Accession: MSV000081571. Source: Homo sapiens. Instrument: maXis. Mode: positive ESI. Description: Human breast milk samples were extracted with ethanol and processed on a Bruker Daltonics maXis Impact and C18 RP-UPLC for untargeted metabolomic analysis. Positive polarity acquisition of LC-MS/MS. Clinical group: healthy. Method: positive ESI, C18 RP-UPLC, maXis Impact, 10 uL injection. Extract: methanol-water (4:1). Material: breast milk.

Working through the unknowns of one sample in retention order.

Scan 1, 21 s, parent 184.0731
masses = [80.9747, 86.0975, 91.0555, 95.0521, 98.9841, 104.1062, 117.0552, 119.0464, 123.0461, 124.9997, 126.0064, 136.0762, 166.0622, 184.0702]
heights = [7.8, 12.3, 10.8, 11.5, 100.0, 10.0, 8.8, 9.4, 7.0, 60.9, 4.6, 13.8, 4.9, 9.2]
assignment = ["", "", "", "", "H4O4P+ loss of C5H11N", "C5H14NO+ loss of HPO3", "", "", "", "C2H6O4P+ loss of C3H9N", "", "", "C5H13NO3P+ loss of H2O", ""]
Result: Composition C5H15NO4P+; not identified further. A better scan would help confirm this. (p = 0.97)

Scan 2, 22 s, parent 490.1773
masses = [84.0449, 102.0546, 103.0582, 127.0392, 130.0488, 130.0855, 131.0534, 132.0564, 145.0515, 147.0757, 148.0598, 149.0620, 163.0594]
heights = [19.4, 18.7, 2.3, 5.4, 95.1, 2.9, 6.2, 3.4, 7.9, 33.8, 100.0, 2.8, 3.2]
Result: Likely magnesium adduct ion: MgC17H30N4O11+. (p = 0.56)

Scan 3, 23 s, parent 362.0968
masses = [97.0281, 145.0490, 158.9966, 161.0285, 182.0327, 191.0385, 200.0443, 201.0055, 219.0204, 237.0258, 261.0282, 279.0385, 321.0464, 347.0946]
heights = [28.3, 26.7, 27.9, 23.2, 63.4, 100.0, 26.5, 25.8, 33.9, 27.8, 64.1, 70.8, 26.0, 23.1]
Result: Losses from the precursor: C6H10O5 to 200.0443, C6H12O6 to 182.0327. Formula: undetermined. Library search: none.

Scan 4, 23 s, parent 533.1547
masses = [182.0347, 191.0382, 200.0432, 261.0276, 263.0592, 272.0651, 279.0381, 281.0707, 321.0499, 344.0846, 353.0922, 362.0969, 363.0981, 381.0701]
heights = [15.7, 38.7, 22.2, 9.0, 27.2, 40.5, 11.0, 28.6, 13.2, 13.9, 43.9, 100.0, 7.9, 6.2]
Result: Losses from the precursor: C6H12O6 to 353.0922. Tentative formulas, best first: C20H29N4O11S+, score 0.14. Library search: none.

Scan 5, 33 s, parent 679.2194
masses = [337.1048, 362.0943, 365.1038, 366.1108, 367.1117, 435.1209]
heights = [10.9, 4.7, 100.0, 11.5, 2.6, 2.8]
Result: Tentative formulas, best first: C27H39N2O18+, score 0.53. Under C27H39N2O18+: fragments: 366.1108 C24H16NO3+, 365.1038 C9H21N2O13+, 337.1048 C20H17O5+. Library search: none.

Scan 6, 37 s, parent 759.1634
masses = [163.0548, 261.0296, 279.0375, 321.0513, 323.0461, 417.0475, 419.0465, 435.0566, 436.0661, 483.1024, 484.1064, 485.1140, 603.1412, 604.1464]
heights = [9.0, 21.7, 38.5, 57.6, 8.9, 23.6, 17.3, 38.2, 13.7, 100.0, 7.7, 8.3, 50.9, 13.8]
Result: Losses from the precursor: C12H20O10 to 435.0566. Small ions: 163.0548 C13H7+. Formula: undetermined. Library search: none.

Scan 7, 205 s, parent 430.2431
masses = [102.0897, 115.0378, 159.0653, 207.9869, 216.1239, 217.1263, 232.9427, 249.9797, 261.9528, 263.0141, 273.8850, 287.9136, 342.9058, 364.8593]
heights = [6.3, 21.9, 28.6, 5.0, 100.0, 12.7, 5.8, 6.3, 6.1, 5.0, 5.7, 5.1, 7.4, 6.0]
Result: Tentative composition C21H36NO8+. A better scan would help confirm this.

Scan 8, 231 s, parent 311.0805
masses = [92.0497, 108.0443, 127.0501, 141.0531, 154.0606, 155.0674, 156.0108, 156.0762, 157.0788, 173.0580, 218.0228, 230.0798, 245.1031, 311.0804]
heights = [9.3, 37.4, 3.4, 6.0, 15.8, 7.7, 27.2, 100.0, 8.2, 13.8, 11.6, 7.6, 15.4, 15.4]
assignment = ["C6H6N+ (*c1ccc(N)cc1)", "C6H6NO+", "", "", "C6H8N3O2+ (*Nc1cc(OC)nc(OC)n1)", "", "C6H6NO2S+ (*S(=O)(=O)c1ccc(N)cc1)", "C6H10N3O2+ (*Nc1cc(OC)nc(OC)n1)", "", "C9H7N3O+•", "C6H8N3O4S+ (*S(=O)(=O)Nc1cc(OC)nc(OC)n1)", "", "C12H13N4O2+ loss of H2O2S", "C12H15N4O4S+ (precursor)"]
Result: Likely Sulfadimethoxine, COc1cc(NS(=O)(=O)c2ccc(N)cc2)nc(OC)n1 (C12H14N4O4S, [M+H]+). Class: Benzene and substituted derivatives. (p = 0.78).
Chance of each structure for C12H14N4O4S [M+H]+: Sulfadimethoxine, COc1cc(NS(=O)(=O)c2ccc(N)cc2)nc(OC)n1: 0.78; sulphamoprine, COc1cc(OC)nc(NS(=O)(=O)c2ccc(N)cc2)n1: 0.09; Sulfadoxine, COc1ncnc(NS(=O)(=O)c2ccc(N)cc2)c1OC: 0.05; other: 0.08

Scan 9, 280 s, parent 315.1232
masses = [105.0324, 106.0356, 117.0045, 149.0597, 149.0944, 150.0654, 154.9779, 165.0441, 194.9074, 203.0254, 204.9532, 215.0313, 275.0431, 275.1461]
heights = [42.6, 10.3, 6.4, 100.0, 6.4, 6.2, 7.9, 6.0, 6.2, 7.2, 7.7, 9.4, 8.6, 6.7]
assignment = ["C7H5O+", "", "", "C9H9O2+", "", "", "", "", "", "", "", "", "", ""]
Result: Tentatively Diethylene glycol dibenzoate, O=C(OCCOCCOC(=O)c1ccccc1)c1ccccc1 (C18H18O5, [M+H]+). (p = 0.53).
Chance of each structure for C18H18O5 [M+H]+: Diethylene glycol dibenzoate, O=C(OCCOCCOC(=O)c1ccccc1)c1ccccc1: 0.53; other: 0.47

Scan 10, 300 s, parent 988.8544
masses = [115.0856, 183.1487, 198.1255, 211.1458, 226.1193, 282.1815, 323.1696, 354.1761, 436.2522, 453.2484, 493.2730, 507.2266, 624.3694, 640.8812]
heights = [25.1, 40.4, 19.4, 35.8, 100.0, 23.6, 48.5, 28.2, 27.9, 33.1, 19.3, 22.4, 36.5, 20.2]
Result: Small ions: 115.0856 C5H11N2O+. Formula: undetermined. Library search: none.

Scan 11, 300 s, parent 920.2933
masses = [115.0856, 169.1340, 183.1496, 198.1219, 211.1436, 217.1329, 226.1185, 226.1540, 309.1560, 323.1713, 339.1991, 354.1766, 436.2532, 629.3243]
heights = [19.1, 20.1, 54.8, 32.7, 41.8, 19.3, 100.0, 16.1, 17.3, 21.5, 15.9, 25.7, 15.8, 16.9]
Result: Small ions: 169.1340 C9H17N2O+, 115.0856 C5H11N2O+. Formula: undetermined. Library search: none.

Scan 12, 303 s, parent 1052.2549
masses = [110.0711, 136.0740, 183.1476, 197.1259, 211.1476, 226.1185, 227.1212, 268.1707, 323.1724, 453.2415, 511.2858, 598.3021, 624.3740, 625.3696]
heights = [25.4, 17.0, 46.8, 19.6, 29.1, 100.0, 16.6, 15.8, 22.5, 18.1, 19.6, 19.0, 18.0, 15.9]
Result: Small ions: 110.0711 C5H8N3+. Possible markers: 110.0711 (histidine immonium). Formula: undetermined. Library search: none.

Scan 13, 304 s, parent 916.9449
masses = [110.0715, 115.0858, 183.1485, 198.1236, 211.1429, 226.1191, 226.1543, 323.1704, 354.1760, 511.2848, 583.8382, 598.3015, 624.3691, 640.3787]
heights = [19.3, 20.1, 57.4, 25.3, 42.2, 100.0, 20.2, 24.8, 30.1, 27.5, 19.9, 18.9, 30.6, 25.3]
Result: Small ions: 115.0858 C5H11N2O+. Formula: undetermined. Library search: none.

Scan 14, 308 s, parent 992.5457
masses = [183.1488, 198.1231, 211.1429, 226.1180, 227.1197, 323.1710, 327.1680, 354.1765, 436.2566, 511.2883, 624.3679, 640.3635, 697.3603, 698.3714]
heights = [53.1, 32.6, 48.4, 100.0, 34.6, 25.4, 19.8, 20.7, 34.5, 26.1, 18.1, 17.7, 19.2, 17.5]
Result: Formula: undetermined. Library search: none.

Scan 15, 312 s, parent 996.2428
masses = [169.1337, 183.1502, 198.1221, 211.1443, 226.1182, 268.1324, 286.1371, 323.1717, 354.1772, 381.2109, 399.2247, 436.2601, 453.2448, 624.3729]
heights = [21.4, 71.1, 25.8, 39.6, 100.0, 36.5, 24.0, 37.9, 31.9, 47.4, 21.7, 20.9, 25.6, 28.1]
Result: Small ions: 169.1337 C9H17N2O+. Formula: undetermined. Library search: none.

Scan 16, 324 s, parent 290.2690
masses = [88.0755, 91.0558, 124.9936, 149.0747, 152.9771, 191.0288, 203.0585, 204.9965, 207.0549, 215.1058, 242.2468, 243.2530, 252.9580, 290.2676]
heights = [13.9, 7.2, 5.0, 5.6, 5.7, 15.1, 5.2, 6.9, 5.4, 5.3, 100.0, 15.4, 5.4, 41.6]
assignment = ["C4H10NO+", "", "", "", "", "", "", "", "", "", "C15H32NO+ loss of CH4O2", "", "", "C16H36NO3+ (precursor)"]
Result: Tentative composition C16H36NO3+. (p = 0.84)

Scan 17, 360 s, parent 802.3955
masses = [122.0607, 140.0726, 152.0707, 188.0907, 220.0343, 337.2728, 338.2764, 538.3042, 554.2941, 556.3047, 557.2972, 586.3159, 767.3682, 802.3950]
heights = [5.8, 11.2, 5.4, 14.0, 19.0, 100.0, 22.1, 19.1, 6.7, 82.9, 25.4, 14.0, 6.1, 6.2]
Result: Small ions: 152.0707 C8H10NO2+, 122.0607 C7H8NO+. Formula: undetermined. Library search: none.

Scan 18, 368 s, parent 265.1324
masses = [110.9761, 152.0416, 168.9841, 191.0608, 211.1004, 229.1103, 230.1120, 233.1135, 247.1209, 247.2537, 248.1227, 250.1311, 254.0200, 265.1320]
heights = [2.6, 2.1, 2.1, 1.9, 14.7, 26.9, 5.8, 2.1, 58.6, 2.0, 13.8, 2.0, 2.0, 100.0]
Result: Tentative composition C17H17N2O+. A better scan would help confirm this.

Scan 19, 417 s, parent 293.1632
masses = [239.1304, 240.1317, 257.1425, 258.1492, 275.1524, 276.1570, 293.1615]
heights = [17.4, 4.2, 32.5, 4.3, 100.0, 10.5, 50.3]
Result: Losses from the precursor: H2O to 275.1524, 2 H2O to 257.1425, 3 H2O to 239.1304. Formula: undetermined. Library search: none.

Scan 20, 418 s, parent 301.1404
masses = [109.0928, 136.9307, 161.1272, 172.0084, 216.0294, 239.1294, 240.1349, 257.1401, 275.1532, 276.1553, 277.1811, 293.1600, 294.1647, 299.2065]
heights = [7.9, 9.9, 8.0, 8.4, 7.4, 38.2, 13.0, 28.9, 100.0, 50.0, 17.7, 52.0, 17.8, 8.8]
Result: Composition C16H22NaO4+; not identified further. Another ion of the same compound would help confirm this. Much of the strong signal is not assigned to this ion.

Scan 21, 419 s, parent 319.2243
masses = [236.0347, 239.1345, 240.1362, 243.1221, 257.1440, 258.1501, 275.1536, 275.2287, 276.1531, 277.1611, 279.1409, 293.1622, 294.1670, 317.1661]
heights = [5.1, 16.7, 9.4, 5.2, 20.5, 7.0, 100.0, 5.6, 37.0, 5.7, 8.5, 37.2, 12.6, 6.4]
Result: Composition C18H32NaO3+; not identified further. Another ion of the same compound would help confirm this. Much of the strong signal is not assigned to this ion.

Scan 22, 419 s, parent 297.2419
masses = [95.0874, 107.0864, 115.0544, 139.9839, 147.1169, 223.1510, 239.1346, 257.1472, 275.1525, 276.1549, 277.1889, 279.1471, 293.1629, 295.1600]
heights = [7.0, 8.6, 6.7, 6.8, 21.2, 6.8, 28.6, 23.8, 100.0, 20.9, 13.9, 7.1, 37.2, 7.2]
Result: Tentative composition C18H33O3+. A better scan would help confirm this. Much of the strong signal is not assigned to this ion.

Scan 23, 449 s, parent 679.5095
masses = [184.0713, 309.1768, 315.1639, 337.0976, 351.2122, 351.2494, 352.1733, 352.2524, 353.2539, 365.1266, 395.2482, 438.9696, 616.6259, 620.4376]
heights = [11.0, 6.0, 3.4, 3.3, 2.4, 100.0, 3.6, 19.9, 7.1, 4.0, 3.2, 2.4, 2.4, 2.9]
assignment = ["", "", "", "", "", "C19H36NaO4+", "", "", "", "", "", "", "", ""]
Result: Tentative composition C38H72NaO8+. (p = 0.61)

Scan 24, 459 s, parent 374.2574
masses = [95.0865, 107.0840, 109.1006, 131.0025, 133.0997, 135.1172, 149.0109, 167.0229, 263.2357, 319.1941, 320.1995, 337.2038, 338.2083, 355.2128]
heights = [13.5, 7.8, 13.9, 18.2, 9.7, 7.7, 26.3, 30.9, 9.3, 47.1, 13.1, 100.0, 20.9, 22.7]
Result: Small ions: 135.1172 C10H15+, 109.1006 C8H13+. Formula: undetermined. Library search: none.

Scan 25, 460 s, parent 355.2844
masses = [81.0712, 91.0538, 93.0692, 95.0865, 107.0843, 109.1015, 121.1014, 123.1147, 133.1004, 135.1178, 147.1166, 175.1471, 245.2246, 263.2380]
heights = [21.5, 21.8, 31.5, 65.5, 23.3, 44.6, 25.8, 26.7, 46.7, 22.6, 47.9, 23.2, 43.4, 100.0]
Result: Composition C21H39O4+; not identified further. A better scan would help confirm this.

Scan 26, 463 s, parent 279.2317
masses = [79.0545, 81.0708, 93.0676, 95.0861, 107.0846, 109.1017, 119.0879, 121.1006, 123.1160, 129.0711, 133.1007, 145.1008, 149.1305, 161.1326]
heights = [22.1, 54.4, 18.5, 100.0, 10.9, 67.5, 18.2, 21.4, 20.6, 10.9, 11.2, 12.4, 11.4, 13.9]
assignment = ["C6H7+", "", "", "C7H11+", "C8H11+", "C8H13+", "", "C9H13+", "C9H15+", "", "C10H13+", "C11H13+", "", "C12H17+"]
Result: Likely the lipid FA 18:3 (C18H30O2, [M+H]+). (p = 0.80)

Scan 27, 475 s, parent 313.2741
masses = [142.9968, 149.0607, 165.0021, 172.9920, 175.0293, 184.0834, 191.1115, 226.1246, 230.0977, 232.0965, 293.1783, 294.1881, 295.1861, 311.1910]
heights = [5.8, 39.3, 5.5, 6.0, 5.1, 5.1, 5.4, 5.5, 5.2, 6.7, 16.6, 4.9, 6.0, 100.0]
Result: Tentative composition C19H37O3+. Another ion of the same compound would help confirm this. Much of the strong signal is not assigned to this ion.

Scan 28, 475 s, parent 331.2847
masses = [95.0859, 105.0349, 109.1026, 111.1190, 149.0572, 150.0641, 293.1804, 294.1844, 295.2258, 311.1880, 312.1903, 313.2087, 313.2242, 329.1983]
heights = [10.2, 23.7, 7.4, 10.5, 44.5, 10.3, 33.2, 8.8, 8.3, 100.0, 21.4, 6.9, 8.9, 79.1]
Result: Composition C19H39O4+; not identified further. A better scan would help confirm this. Much of the strong signal is not assigned to this ion.

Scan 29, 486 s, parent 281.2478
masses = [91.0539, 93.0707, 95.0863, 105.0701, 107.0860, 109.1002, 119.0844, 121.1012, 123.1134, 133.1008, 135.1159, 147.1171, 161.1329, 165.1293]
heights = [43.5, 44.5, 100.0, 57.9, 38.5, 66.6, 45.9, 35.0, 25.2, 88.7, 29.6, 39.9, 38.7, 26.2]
assignment = ["C7H7+", "C7H9+", "C7H11+", "C8H9+", "C8H11+", "C8H13+", "C9H11+", "C9H13+", "", "C10H13+", "C10H15+", "C11H15+", "", ""]
Result: Composition C18H33O2+; not identified further. A better scan would help confirm this. (p = 0.98)
